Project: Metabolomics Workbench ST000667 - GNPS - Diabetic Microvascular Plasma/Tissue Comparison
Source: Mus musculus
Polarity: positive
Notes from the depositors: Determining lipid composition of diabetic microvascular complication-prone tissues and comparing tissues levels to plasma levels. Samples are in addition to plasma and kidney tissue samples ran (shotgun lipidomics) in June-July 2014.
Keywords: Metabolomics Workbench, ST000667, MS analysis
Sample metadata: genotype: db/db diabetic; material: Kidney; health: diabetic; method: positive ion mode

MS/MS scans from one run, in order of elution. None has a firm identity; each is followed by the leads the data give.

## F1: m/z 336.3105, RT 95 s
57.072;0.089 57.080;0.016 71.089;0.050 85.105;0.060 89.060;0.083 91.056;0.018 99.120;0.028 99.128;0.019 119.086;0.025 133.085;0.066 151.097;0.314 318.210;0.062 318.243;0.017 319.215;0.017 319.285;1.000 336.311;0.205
Peaks explained: 319.285 C18H39O4+, 151.097 C6H15O4+. Tentatively Triethylene Glycol Monododecyl Ether, CCCCCCCCCCCCOCCOCCOCCO or a related isomer (C18H38O4, [M+NH4]+). Likely class: Organooxygen compounds. Estimated probability 0.65.
Possible structures for C18H38O4 [M+NH4]+ (probability): Triethylene Glycol Monododecyl Ether, CCCCCCCCCCCCOCCOCCOCCO: 65%; 2-[2-[2-(10-methylundecoxy)ethoxy]ethoxy]ethanol, CC(C)CCCCCCCCCOCCOCCOCCO: 7%; 2-[2-[2-(3-methylundecoxy)ethoxy]ethoxy]ethanol, CCCCCCCCC(C)CCOCCOCCOCCO: 4%; 2-[2-[2-(9-methylundecoxy)ethoxy]ethoxy]ethanol, CCC(C)CCCCCCCCOCCOCCOCCO: 4%; other: 20%

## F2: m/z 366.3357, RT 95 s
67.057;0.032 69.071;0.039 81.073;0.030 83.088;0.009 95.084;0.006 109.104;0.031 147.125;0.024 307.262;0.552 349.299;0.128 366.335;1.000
Peaks explained: 307.262 C20H35O2+, 69.071 C5H9+. Ion C23H44NO2+, likely [M]+ of C23H44NO2; structure open. Estimated probability 0.82.

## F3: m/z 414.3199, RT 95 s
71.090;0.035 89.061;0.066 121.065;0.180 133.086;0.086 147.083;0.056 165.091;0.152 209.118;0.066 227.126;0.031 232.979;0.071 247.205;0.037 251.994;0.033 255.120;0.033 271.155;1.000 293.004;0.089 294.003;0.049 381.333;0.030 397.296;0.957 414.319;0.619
Fragment formulas: 397.296 C23H41O5+, 271.155 C14H23O5+, 165.091 C10H13O2+, 121.065 C8H9O+. Tentatively CCCCCCC(C)(C)c1ccc(OCCOCCOCCOCCO)cc1 or a related isomer (C23H40O5, [M+NH4]+). Estimated probability 0.52.
Possible structures for C23H40O5 [M+NH4]+ (probability): CCCCCCC(C)(C)c1ccc(OCCOCCOCCOCCO)cc1: 43%; nonoxynol 4, CCCCCCCCCc1ccc(OCCOCCOCCOCCO)cc1: 14%; CCCCCC(C)(CC)c1ccc(OCCOCCOCCOCCO)cc1: 3%; other: 40%

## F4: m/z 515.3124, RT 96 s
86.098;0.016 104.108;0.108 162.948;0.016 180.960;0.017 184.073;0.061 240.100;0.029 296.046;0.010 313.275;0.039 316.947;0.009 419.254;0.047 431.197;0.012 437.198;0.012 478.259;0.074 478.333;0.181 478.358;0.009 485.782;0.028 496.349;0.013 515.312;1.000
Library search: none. No confident formula. By mass alone: 104.108 C5H14NO+, 86.098 C5H12N+. Commonly read as 104.108 (choline), though other structures fit.

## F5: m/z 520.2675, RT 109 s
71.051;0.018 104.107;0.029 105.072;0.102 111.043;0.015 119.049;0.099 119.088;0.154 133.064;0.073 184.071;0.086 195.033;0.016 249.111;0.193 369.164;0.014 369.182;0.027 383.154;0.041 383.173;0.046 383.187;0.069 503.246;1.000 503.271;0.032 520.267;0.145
Main product ions: 503.246 C31H35O6+, 249.111 C14H17O4+, 133.064 C9H9O+, 119.049 C8H7O+. Best ion formula, uncertain: C31H38NO6+. Estimated probability 0.58.

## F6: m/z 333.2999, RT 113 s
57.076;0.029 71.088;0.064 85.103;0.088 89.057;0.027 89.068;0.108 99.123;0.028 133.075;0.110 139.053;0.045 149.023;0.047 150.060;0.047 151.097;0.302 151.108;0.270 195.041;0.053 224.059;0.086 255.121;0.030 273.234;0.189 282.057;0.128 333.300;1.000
Best ion formula, uncertain: C19H41O4+. A better scan would help confirm this.

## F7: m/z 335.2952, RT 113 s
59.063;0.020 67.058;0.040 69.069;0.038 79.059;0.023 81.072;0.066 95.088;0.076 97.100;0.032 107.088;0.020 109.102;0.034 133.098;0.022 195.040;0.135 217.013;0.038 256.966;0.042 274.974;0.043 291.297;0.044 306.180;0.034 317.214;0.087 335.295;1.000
Best ion formula, uncertain: C22H39O2+. A better scan would help confirm this.

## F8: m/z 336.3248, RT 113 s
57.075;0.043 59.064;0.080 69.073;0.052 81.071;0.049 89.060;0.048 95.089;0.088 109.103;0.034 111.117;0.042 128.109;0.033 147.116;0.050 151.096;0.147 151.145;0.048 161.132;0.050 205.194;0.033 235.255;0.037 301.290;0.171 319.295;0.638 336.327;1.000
Best ion formula, uncertain: C22H42NO+. A better scan would help confirm this.

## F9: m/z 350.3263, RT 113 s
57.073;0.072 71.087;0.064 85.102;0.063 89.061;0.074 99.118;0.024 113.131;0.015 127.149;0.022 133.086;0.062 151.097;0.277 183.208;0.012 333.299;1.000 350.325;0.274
Main product ions: 333.299 C19H41O4+, 151.097 C6H15O4+, 85.102 C6H13+. Tentatively 2-[2-(2-tridecoxyethoxy)ethoxy]ethanol, CCCCCCCCCCCCCOCCOCCOCCO or a related isomer (C19H40O4, [M+NH4]+). Estimated probability 0.51.
Possible structures for C19H40O4 [M+NH4]+ (probability): 2-[2-(2-tridecoxyethoxy)ethoxy]ethanol, CCCCCCCCCCCCCOCCOCCOCCO: 35%; 2-[2-[2-(11-methyldodecoxy)ethoxy]ethoxy]ethanol, CC(C)CCCCCCCCCCOCCOCCOCCO: 5%; other: 60%

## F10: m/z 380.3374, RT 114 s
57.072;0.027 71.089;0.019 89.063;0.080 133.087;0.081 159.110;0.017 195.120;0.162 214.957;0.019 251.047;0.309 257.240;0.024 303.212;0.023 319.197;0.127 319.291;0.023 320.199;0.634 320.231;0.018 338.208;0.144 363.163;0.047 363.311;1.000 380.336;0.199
Composition C20H46NO5+; not identified further. A better scan would help confirm this. Some main peaks are unassigned, so the spectrum may be mixed.

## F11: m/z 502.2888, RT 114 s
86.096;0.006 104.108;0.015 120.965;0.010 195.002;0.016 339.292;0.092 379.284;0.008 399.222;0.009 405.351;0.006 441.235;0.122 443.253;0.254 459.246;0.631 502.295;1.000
Fragments: 443.253 C21H41NaO6P+, 339.292 C21H39O3+. Composition C23H46NNaO7P+; not identified further.

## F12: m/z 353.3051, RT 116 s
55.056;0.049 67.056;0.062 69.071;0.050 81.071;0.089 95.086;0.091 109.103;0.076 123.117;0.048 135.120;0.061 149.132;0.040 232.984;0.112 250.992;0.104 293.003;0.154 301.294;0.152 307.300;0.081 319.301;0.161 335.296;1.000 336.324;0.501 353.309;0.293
Fragment formulas: 335.296 C22H39O2+, 95.086 C7H11+, 81.071 C6H9+. Ion C22H41O3+, likely [M+H]+ of C22H40O3; structure open.

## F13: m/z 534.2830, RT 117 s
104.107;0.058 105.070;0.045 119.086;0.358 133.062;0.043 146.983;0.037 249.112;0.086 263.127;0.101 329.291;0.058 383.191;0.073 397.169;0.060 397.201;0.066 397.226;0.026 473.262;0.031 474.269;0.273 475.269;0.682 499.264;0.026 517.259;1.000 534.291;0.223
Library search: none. No confident formula. Precursor loses NH3 to 517.259. By mass alone: 119.086 C9H11+, 104.107 C5H14NO+.

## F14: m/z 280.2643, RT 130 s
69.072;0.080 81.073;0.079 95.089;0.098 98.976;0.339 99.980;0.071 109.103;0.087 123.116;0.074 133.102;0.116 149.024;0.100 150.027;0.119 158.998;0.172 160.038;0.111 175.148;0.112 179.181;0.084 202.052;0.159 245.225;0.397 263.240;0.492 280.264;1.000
Main product ions: 263.240 C18H31O+, 245.225 C18H29+, 179.181 C13H23+, 133.102 C10H13+. Best ion formula, uncertain: C18H34NO+.

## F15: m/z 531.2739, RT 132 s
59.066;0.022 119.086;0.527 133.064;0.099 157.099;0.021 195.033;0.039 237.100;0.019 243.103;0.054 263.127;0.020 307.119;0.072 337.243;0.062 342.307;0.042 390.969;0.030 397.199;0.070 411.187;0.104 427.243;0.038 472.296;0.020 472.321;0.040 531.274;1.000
Best ion formula, uncertain: C33H39O6+. Another ion of the same compound would help confirm this. Estimated probability 0.85.

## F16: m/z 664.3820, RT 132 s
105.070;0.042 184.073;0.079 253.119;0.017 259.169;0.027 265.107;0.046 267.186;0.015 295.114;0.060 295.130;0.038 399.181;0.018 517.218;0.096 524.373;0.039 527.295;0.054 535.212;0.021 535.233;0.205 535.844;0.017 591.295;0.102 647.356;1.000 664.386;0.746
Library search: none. Candidate ion formulas, none certain: C34H54N3O10+ (88% of fragment height).

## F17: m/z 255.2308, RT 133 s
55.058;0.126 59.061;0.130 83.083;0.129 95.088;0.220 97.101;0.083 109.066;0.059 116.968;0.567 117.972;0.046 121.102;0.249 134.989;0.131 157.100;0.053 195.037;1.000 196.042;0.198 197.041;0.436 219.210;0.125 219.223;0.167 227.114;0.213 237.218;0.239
Composition C16H31O2+; not identified further. A better scan would help confirm this. Some main peaks are unassigned, so the spectrum may be mixed.

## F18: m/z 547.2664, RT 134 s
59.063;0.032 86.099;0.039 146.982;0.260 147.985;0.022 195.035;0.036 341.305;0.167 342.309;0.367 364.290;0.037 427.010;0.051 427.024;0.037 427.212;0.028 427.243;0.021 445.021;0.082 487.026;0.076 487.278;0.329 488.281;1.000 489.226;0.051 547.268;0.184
Best ion formula, uncertain: C25H45N2O7P2+. Another ion of the same compound would help confirm this.

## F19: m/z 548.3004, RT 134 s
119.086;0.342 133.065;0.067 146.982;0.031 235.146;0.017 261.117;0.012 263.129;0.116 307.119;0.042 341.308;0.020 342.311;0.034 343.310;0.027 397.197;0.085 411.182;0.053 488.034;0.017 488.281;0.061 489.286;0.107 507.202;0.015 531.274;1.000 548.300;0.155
Fragments: 531.274 C33H39O6+, 263.129 C15H19O4+, 133.065 C9H9O+, 119.086 C9H11+. Ion C33H42NO6+, likely [M+NH4]+ of C33H38O6; structure open. Estimated probability 0.89.

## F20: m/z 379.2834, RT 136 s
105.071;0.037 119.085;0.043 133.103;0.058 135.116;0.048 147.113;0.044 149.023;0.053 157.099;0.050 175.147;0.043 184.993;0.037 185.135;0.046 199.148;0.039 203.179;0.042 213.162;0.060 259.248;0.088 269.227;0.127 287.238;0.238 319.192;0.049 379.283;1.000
Composition C23H39O4+; not identified further. A better scan would help confirm this.

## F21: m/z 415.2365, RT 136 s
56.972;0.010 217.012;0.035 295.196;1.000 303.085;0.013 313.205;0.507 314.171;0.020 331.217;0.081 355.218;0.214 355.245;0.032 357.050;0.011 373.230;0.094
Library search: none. Candidate ion formulas, none certain: C27H31N2O2+ (82% of fragment height). Top candidate: [M+H]+ of C27H30N2O2. Precursor loses C2H4O2 to 355.218.

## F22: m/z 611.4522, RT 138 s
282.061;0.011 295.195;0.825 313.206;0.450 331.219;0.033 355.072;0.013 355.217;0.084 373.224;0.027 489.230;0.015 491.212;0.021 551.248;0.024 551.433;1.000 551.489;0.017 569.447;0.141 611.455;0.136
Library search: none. No confident formula. Precursor loses C2H2O to 569.447, C2H4O2 to 551.433.

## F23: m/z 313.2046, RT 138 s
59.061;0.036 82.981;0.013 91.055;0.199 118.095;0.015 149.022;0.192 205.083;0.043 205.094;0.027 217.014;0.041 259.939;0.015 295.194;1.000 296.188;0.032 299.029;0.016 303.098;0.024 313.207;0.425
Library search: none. Candidate ion formulas, none certain: C16H30N2O2P+ (47% of fragment height); C15H29N4OS+ (52% of fragment height). Precursor loses H2O to 295.194. By mass alone: 91.055 C7H7+. Commonly read as 91.055 (benzyl or tropylium), though other structures fit.

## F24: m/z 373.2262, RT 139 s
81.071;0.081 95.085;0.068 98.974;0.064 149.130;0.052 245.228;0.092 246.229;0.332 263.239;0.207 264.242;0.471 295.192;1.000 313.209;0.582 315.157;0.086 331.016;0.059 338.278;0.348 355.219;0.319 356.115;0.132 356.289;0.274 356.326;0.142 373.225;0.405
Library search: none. No confident formula. Precursor loses H2O to 355.219. By mass alone: 81.071 C6H9+.

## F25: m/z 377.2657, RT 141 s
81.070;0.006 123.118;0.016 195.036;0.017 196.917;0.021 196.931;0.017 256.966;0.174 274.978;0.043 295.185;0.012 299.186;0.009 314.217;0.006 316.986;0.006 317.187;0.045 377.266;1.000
Composition C21H38NaO4+; not identified further. Another ion of the same compound would help confirm this.
